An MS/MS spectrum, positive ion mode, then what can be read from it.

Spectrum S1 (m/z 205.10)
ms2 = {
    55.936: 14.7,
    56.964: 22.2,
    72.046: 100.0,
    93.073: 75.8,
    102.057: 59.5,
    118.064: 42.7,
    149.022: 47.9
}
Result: Reads as inorganic or metal-containing ion. A better scan would help confirm this. Estimated probability 0.78. Observed at 11.2 min.

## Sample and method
Sample origin: Mus musculus
Mass spectrometer: ABI Sciex 5600 TripleTOF
Genotype: Ahr heterozygous (Ahr+/-)
Material: serum
Treatment: none (chow diet)
Sample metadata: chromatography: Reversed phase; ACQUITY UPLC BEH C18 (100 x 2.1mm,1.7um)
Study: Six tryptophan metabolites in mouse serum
